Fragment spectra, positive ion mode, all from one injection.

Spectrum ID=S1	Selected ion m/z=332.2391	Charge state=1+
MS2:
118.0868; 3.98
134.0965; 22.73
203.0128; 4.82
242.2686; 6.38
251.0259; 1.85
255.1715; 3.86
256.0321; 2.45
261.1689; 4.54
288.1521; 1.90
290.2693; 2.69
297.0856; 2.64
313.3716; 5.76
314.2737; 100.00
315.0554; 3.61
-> Tentative composition C24H30N+. A better scan would help confirm this. Some main peaks are unassigned, so the spectrum may be mixed. Retention 4.0 min.

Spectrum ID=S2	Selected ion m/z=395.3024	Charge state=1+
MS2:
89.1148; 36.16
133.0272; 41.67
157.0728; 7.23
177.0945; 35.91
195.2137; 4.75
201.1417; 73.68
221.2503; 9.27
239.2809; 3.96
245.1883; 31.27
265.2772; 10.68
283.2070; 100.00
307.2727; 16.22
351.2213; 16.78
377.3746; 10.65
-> Tentative composition C20H43O7+. A better scan would help confirm this. Some main peaks are unassigned, so the spectrum may be mixed. Retention 4.8 min.

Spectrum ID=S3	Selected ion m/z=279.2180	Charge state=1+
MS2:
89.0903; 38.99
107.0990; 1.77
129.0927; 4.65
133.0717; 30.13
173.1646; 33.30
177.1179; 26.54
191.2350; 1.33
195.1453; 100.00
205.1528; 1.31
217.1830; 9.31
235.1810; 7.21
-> Composition C14H31O5+; not identified further. A better scan would help confirm this. Some main peaks are unassigned, so the spectrum may be mixed. Retention 3.7 min.

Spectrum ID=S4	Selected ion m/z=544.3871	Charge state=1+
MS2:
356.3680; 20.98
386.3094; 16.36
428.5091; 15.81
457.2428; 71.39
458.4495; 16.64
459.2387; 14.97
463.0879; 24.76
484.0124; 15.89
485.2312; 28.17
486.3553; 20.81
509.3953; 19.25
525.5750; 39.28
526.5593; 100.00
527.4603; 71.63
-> Tentative composition C29H54NO8+. A better scan would help confirm this. Some main peaks are unassigned, so the spectrum may be mixed. Retention 4.9 min.

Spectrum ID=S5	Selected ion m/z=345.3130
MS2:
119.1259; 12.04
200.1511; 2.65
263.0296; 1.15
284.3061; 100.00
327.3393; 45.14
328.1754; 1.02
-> Tentative composition C19H41N2O3+. A better scan would help confirm this. Retention 4.3 min.

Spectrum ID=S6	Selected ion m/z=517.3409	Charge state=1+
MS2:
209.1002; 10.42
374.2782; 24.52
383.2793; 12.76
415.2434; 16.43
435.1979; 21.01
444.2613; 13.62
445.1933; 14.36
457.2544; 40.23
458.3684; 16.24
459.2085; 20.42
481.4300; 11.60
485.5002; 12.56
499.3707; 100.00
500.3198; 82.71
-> Tentative composition C28H45N4O5+. A better scan would help confirm this. Retention 4.9 min.

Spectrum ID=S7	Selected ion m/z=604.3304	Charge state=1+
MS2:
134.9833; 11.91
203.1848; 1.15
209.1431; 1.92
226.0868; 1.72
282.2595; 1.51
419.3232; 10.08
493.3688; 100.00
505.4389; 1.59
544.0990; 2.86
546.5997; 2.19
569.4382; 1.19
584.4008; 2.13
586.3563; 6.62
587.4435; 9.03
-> Composition C36H46NO7+; not identified further. A better scan would help confirm this. Some main peaks are unassigned, so the spectrum may be mixed. Retention 4.1 min.

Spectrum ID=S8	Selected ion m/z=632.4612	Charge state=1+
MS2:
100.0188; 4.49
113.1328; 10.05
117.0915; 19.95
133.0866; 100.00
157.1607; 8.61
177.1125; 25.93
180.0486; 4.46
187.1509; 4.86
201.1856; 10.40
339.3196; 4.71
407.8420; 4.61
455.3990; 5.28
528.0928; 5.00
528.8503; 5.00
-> [M+NH4]+ of C30H62O12; best candidate, uncertain: CCCCCCCCOCCOCCOCCOCCOCCOCCOCCOCCOCCOCCOCCO. Class: Organooxygen compounds. Retention 4.3 min.
Possible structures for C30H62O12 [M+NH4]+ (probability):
- CCCCCCCCOCCOCCOCCOCCOCCOCCOCCOCCOCCOCCOCCO 0.65
- none of these 0.35
Annotated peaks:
- 113.1328 C8H17+
- 117.0915 C6H13O2+
- 133.0866 C6H13O3+
- 177.1125 C8H17O4+
- 201.1856 C12H25O2+

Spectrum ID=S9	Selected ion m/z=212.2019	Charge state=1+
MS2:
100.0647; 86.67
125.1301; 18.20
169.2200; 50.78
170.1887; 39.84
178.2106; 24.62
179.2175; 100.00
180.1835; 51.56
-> Tentative composition C13H26NO+. Some main peaks are unassigned, so the spectrum may be mixed. Retention 4.4 min.

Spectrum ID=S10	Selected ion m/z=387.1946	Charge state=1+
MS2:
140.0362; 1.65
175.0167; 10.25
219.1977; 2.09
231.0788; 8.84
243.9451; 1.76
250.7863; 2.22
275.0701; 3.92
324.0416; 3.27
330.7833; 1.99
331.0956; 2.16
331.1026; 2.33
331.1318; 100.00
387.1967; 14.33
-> Losses from the precursor: C4H8 to 331.1318. Formula candidates: C19H32O6P+ 0.50. The first would be C19H31O6P as [M+H]+. If C19H32O6P+: peaks explained: 331.1318 C15H24O6P+, 231.0788 C10H16O4P+, 175.0167 C6H8O4P+. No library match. Retention 4.7 min.

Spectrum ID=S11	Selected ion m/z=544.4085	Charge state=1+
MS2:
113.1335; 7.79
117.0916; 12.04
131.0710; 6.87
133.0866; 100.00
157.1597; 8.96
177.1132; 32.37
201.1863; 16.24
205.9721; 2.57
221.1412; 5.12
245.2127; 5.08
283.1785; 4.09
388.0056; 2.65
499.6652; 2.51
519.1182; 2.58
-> [M+NH4]+ of C26H54O10; best candidate, uncertain: CCCCCCCCOCCOCCOCCOCCOCCOCCOCCOCCOCCO. Class: Organooxygen compounds. Retention 4.5 min.
Possible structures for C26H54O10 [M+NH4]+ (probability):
- CCCCCCCCOCCOCCOCCOCCOCCOCCOCCOCCOCCO 0.54
- CCCCC(CC)COCCOCCOCCOCCOCCOCCOCCOCCOCCO 0.06
- none of these 0.40
Annotated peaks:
- 113.1335 C8H17+
- 117.0916 C6H13O2+
- 131.0710 C6H11O3+
- 133.0866 C6H13O3+
- 157.1597 C10H21O+
- 177.1132 C8H17O4+
- 201.1863 C12H25O2+
- 245.2127 C14H29O3+

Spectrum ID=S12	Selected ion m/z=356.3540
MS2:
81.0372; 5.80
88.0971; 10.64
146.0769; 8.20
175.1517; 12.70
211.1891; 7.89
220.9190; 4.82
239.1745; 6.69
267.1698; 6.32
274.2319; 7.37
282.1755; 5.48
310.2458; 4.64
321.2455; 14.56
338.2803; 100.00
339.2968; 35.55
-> Tentative composition C22H46NO2+. Some main peaks are unassigned, so the spectrum may be mixed. Retention 3.8 min.

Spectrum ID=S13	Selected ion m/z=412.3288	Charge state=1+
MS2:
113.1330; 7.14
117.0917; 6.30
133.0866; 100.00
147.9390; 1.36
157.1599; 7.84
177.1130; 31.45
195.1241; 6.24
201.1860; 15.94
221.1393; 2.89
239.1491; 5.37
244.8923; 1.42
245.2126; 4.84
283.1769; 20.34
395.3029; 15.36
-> [M+NH4]+ of C20H42O7; best candidate, uncertain: CCCCCCCCOCCOCCOCCOCCOCCOCCO. Class: Organooxygen compounds. Retention 4.8 min.
Possible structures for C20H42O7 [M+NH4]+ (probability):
- CCCCCCCCOCCOCCOCCOCCOCCOCCO 0.54
- none of these 0.46
Annotated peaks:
- 113.1330 C8H17+
- 117.0917 C6H13O2+
- 133.0866 C6H13O3+
- 157.1599 C10H21O+
- 177.1130 C8H17O4+
- 195.1241 C8H19O5+
- 201.1860 C12H25O2+
- 283.1769 C12H27O7+ (C8H19N lost)
- 395.3029 C20H43O7+ (NH3 lost)

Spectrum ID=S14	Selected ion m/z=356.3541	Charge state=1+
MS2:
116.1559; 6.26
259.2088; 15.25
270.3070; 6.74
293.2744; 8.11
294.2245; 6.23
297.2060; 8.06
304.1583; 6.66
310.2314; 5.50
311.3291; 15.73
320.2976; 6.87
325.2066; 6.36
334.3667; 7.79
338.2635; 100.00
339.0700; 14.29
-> Tentative composition C22H46NO2+. Some main peaks are unassigned, so the spectrum may be mixed. Retention 4.6 min.

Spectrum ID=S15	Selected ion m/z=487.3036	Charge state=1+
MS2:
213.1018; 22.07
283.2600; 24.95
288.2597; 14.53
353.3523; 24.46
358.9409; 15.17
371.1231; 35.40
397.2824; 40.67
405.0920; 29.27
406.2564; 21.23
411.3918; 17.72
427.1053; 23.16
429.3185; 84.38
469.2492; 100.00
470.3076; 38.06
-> Tentative composition C24H43N2O8+. This ion alone may not settle the call. Some main peaks are unassigned, so the spectrum may be mixed. Retention 4.2 min.

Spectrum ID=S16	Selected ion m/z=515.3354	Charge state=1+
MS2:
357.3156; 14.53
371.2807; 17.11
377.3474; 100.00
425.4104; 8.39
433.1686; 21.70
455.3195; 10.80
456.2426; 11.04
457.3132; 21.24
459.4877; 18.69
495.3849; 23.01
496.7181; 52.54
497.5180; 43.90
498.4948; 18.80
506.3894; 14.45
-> Tentative composition C26H47N2O8+. This ion alone may not settle the call. Some main peaks are unassigned, so the spectrum may be mixed. Retention 4.8 min.

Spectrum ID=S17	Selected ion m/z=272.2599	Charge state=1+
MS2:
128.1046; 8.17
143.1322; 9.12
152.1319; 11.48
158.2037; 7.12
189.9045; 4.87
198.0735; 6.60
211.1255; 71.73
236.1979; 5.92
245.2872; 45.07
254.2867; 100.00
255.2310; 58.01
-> Tentative composition C16H34NO2+. Some main peaks are unassigned, so the spectrum may be mixed. Retention 4.7 min.

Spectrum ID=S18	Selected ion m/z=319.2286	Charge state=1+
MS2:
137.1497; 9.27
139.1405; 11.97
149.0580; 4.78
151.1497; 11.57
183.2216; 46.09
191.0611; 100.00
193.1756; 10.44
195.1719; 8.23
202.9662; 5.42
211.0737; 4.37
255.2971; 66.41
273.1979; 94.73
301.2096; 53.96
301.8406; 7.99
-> Composition C20H31O3+; not identified further. A better scan would help confirm this. Some main peaks are unassigned, so the spectrum may be mixed. Retention 4.6 min.

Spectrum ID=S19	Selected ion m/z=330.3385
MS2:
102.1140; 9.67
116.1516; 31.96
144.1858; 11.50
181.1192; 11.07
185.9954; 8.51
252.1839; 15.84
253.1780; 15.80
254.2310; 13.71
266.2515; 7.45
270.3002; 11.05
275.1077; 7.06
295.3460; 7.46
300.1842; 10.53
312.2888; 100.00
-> Tentative composition C20H44NO2+. Some main peaks are unassigned, so the spectrum may be mixed. Retention 4.1 min.

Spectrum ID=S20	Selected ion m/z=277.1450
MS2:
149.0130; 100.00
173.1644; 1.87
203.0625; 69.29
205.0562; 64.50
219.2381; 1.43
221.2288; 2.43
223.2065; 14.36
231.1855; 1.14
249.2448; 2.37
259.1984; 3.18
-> Composition C16H21O4+; not identified further. A better scan would help confirm this. Some main peaks are unassigned, so the spectrum may be mixed. Retention 3.8 min.

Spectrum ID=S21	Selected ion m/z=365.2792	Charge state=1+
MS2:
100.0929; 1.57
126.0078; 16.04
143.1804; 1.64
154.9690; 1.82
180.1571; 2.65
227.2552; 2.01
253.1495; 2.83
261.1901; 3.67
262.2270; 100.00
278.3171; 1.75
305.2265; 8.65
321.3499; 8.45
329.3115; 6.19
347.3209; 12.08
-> Tentative composition C19H38N2NaO3+. This ion alone may not settle the call. Retention 4.7 min.

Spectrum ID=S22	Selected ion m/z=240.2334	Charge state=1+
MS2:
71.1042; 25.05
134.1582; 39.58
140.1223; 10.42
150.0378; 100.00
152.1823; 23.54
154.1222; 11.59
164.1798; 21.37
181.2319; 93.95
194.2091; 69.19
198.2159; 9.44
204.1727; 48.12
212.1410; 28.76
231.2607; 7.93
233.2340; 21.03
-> Tentative composition C15H30NO+. A better scan would help confirm this. Some main peaks are unassigned, so the spectrum may be mixed. Retention 4.8 min.

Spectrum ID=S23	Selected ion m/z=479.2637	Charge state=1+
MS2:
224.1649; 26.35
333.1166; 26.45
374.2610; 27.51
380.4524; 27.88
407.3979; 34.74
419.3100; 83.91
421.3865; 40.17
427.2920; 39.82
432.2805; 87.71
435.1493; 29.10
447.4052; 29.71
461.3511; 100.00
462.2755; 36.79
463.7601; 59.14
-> Composition C24H40NaO8+; not identified further. This ion alone may not settle the call. Retention 4.8 min.

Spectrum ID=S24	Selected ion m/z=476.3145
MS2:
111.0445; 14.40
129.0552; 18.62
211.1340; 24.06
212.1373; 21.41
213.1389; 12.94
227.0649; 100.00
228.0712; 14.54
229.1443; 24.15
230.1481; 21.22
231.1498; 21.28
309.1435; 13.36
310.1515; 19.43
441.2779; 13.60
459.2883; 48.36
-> Tentative composition C24H44NO8+. The selected precursor is its M+2 isotope peak. Retention 4.9 min.

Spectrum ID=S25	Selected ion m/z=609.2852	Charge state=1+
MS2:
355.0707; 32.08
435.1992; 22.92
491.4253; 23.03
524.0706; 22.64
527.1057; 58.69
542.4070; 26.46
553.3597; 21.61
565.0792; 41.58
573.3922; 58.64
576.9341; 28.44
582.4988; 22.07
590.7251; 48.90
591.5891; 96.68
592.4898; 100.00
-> Tentative composition C36H42NaO7+. This ion alone may not settle the call. Some main peaks are unassigned, so the spectrum may be mixed. Retention 4.1 min.

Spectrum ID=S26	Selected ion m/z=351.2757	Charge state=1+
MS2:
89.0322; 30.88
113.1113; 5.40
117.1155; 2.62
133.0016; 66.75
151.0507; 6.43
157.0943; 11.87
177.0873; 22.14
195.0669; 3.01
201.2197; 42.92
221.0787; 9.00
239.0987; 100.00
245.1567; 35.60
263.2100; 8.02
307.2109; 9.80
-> Composition C18H39O6+; not identified further. A better scan would help confirm this. Some main peaks are unassigned, so the spectrum may be mixed. Retention 4.8 min.

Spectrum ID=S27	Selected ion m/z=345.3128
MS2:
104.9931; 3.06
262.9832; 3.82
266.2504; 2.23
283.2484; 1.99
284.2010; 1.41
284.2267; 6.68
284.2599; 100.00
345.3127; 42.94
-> Tentative composition C19H41N2O3+. Retention 3.9 min.
Possible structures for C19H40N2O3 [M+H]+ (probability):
- C[N+](C)([O-])CCCNC(=O)CCCCCCCCCCCCCO (in silico) 0.13
- none of these 0.87
Annotated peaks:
- 284.2599 C17H34NO2+ (C2H7NO lost)
- 345.3127 precursor

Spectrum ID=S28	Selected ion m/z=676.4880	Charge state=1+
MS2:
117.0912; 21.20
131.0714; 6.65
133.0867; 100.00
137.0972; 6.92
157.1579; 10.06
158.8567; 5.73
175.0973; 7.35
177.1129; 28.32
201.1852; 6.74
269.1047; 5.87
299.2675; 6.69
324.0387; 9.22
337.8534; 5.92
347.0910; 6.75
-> [M+NH4]+ of C32H66O13; best candidate, uncertain: CCCCCCCCOCCOCCOCCOCCOCCOCCOCCOCCOCCOCCOCCOCCO. Class: Organooxygen compounds. Retention 4.3 min.
Possible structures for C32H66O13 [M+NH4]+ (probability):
- CCCCCCCCOCCOCCOCCOCCOCCOCCOCCOCCOCCOCCOCCOCCO 0.60
- none of these 0.40
Annotated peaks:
- 117.0912 C6H13O2+
- 131.0714 C6H11O3+
- 133.0867 C6H13O3+
- 137.0972 C9H13O+
- 175.0973 C8H15O4+
- 177.1129 C8H17O4+
- 201.1852 C12H25O2+

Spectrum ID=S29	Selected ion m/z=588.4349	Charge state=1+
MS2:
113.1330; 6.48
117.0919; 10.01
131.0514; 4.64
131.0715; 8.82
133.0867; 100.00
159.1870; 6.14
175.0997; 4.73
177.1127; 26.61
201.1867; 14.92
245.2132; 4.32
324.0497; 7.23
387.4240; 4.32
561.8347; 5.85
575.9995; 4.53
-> [M+NH4]+ of C28H58O11; best candidate, uncertain: CCCCCCCCOCCOCCOCCOCCOCCOCCOCCOCCOCCOCCO. Class: Organooxygen compounds. Retention 4.4 min.
Possible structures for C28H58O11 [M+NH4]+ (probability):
- CCCCCCCCOCCOCCOCCOCCOCCOCCOCCOCCOCCOCCO 0.57
- CCCCC(CC)COCCOCCOCCOCCOCCOCCOCCOCCOCCOCCO 0.05
- none of these 0.38
Annotated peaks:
- 113.1330 C8H17+
- 117.0919 C6H13O2+
- 131.0715 C6H11O3+
- 133.0867 C6H13O3+
- 177.1127 C8H17O4+
- 201.1867 C12H25O2+
- 245.2132 C14H29O3+

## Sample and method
Sample origin: Homo sapiens
Instrument: LTQ Orbitrap Velos
Preparation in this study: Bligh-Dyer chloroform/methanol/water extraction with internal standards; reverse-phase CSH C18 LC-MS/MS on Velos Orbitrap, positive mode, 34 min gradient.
This injection: strain: HEK293T; time: 48 h; treatment: viral protein NSP7 plasmid; material: cells
Dataset: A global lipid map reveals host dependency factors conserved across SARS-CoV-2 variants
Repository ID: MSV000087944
